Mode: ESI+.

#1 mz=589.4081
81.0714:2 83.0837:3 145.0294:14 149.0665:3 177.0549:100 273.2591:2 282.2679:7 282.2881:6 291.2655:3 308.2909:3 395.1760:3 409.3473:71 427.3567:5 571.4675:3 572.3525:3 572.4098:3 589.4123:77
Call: Best ion formula, uncertain: C35H57O7+. This scan alone may not settle the call. Retention 9.1 min.
Peak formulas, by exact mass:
- 589.4123 precursor
- 427.3567 C29H47O2+ (C6H10O5 lost)
- 409.3473 C29H45O+ (C6H12O6 lost)
- 177.0549 C10H9O3+
- 145.0294 C9H5O2+
Possible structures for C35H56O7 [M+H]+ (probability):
- 0.29 COc1cc(C=CC(=O)OCC2COC(=O)CCCCCCCCCCCCCCCCCCCCCO2)ccc1O
- 0.71 none of these

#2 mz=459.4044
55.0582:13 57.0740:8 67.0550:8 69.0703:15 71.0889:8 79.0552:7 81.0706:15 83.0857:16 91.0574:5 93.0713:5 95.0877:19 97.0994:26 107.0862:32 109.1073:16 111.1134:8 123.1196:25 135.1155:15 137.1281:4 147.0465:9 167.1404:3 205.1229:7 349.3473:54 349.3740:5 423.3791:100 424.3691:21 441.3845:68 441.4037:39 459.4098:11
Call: Composition C27H55O5+; not identified further. This scan alone may not settle the call. Retention 9.1 min.

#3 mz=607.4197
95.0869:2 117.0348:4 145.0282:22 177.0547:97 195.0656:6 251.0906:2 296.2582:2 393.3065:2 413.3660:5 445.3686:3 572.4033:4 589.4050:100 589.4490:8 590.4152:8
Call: Likely formula C35H58O8 ([M+H]+, ion C35H59O8+). Retention 9.1 min.
Peak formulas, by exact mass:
- 413.3660 C25H49O4+ (C10H10O4 lost)
- 195.0656 C10H11O4+
- 177.0547 C10H9O3+
- 145.0282 C9H5O2+
Possible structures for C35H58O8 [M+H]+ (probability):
- 0.13 COc1cc(C=CC(=O)OCC(O)COC(=O)CCCCCCCCCCCCCCCCCCCCCO)ccc1O (in silico)
- 0.09 COc1cc(C=CC(=O)OCCCCCCCCCCCCCCCCCCCCCC(=O)OCC(O)CO)ccc1O (in silico)
- 0.78 none of these

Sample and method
Acquired on: TripleTOF 5600
Run type: pooled QC
Method: positive mode, TripleTOF 5600
Data set: Nitrogen deposition soil samples
Tags: untargeted soil metabolomics
Accession: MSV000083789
